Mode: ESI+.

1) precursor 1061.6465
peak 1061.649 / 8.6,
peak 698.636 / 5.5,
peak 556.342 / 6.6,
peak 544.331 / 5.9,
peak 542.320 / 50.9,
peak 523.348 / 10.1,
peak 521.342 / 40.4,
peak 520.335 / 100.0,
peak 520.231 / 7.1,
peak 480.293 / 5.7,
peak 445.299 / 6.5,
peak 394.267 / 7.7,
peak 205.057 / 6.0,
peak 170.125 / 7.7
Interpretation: Ion formula probably C52H100N2NaO14P2+. This scan alone may not settle the call. Much of the strong signal is not assigned to this ion. It comes off at 389 s.

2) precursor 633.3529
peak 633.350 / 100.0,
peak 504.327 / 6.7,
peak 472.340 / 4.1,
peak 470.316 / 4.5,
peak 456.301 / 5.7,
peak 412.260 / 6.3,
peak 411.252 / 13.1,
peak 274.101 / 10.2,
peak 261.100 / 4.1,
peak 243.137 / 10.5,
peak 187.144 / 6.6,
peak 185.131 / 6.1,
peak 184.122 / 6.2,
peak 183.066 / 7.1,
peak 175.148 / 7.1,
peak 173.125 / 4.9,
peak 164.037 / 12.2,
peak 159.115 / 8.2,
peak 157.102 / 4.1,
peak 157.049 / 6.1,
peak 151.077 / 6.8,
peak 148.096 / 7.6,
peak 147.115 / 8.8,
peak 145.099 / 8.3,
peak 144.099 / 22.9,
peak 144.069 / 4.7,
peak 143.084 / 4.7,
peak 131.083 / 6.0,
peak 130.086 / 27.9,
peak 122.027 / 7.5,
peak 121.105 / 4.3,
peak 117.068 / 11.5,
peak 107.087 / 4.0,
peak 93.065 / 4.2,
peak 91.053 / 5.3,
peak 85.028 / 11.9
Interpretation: Small ions: 157.102 C12H13+, 148.096 C6H14NO3+, 107.087 C8H11+, 85.028 C4H5O2+. Formula: undetermined. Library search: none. It comes off at 395 s.

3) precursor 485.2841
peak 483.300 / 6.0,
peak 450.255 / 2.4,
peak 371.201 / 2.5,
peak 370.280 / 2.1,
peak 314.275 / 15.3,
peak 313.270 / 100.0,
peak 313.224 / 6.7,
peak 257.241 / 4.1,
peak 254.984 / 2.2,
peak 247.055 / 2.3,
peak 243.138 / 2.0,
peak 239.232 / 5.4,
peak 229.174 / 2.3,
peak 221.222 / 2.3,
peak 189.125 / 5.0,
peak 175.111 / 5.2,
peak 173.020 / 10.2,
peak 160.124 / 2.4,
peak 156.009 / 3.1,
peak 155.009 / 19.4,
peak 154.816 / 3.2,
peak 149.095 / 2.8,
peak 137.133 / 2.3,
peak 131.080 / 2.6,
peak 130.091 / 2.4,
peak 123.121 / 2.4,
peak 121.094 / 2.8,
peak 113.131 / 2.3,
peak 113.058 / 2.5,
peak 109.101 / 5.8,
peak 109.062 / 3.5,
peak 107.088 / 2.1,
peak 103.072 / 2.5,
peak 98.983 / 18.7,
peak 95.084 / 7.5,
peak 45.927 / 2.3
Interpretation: The ion is C22H46O9P+. This scan alone may not settle the call. It comes off at 396 s.

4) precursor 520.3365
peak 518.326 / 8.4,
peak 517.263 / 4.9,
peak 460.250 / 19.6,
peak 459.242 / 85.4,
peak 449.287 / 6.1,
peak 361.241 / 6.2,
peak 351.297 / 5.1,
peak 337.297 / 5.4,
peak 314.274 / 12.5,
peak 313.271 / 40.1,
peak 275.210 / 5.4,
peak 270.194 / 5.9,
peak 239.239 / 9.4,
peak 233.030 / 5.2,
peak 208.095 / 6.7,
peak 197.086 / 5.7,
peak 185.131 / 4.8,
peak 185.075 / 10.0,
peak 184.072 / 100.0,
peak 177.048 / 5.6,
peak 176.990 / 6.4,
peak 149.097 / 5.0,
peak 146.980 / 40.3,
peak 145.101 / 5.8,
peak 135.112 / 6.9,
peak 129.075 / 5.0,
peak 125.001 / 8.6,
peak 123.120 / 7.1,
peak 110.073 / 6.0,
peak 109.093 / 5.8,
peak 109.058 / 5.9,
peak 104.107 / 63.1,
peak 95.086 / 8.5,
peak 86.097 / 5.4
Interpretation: Tentatively the lipid LPC 18:2 (C26H50NO7P, [M+H]+). (p = 0.51). It comes off at 400 s.
Peaks: m/z 313.271 C19H37O3+; m/z 208.095 C11H14NO3+; m/z 185.131 C14H17+; m/z 184.072 C5H15NO4P+; m/z 149.097 C10H13O+; m/z 145.101 C11H13+; m/z 125.001 C2H6O4P+; m/z 104.107 C5H14NO+; m/z 95.086 C7H11+; m/z 86.097 C5H12N+

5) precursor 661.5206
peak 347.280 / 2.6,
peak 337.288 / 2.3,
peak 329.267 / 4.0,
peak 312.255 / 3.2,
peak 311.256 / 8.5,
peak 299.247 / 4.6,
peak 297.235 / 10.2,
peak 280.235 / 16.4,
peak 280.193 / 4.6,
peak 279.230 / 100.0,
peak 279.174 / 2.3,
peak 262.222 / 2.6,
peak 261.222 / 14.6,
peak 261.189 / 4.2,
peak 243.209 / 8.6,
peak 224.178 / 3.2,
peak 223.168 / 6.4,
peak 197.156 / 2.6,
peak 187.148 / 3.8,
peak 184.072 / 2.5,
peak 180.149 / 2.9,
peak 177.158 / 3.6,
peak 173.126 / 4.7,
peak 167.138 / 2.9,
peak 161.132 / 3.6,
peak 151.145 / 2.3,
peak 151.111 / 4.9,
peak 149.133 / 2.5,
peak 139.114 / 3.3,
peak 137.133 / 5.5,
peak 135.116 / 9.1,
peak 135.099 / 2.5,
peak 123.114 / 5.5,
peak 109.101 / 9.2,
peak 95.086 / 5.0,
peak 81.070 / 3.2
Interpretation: Small ions: 137.133 C10H17+, 135.116 C10H15+, 109.101 C8H13+. Formula: undetermined. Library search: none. It comes off at 406 s.

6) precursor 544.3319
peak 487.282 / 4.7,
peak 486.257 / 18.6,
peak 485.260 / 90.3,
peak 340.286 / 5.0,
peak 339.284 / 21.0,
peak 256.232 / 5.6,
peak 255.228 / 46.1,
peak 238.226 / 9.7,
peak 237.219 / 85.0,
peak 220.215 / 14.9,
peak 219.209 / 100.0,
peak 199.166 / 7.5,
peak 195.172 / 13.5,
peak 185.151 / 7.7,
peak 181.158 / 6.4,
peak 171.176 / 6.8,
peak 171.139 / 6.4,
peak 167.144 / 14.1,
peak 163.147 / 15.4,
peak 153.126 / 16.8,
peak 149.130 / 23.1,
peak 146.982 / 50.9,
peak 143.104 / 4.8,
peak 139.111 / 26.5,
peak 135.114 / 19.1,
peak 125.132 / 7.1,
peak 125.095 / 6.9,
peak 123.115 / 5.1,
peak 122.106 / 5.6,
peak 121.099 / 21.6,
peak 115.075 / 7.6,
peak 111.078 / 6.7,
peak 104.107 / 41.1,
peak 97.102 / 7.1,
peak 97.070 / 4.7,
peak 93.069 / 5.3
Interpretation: Probably LPC 18:1, C26H52NO7P, as [M+Na]+. (p = 0.70). It comes off at 410 s.
Peaks: m/z 486.257 C22H42NNaO7P+ loss of C4H10; m/z 485.260 C23H43NaO7P+ loss of C3H9N; m/z 237.219 C14H30NaO+; m/z 195.172 C11H24NaO+; m/z 181.158 C12H21O+; m/z 171.176 C11H23O+; m/z 171.139 C10H19O2+; m/z 167.144 C11H19O+; m/z 153.126 C8H18NaO+; m/z 146.982 C2H5NaO4P+; m/z 139.111 C9H15O+; m/z 125.132 C9H17+; m/z 115.075 C6H11O2+; m/z 111.078 C5H12NaO+; m/z 104.107 C5H14NO+; m/z 97.102 C7H13+; m/z 93.069 C7H9+

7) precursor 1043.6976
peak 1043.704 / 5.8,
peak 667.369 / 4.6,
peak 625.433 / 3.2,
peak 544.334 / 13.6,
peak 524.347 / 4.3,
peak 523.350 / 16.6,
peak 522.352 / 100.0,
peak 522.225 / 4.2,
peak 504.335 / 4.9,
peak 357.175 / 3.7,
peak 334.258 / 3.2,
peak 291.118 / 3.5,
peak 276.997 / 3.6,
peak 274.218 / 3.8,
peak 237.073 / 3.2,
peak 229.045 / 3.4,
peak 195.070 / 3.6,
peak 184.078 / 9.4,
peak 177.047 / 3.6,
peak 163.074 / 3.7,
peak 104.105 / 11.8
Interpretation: The ion is C52H105N2O14P2+. Much of the strong signal is not assigned to this ion. It comes off at 411 s.

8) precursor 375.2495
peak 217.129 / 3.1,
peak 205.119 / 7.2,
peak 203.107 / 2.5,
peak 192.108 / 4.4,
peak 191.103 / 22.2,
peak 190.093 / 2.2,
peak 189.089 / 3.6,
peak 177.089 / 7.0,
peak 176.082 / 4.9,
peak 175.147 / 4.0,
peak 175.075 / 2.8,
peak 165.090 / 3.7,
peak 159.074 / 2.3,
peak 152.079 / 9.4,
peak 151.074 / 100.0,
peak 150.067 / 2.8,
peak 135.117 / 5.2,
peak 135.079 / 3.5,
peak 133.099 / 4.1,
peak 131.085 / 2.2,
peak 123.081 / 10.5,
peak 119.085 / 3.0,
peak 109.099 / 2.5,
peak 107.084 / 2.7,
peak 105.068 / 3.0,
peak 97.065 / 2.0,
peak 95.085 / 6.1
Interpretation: Tentatively CC(=CCCC1(C)CCc2cc(O)c(C)c(C)c2O1)CCCC(C)C(=O)O or a related isomer (C23H34O4, [M+H]+). (p = 0.52). It comes off at 417 s.
Peaks: m/z 151.074 C9H11O2+; m/z 135.117 C10H15+; m/z 123.081 C8H11O+; m/z 95.085 C7H11+
Candidates for C23H34O4 [M+H]+, with the chance of each: CC(=CCCC1(C)CCc2cc(O)c(C)c(C)c2O1)CCCC(C)C(=O)O: 50%; none of these: 50%

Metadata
Organism: Mus musculus
Acquired on: maXis
Preparation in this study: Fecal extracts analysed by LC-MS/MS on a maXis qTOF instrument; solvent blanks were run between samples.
Material: feces
Treatment: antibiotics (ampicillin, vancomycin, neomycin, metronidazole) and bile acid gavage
Method: maXis qTOF, LC-MS/MS
Time: before antibiotics
Data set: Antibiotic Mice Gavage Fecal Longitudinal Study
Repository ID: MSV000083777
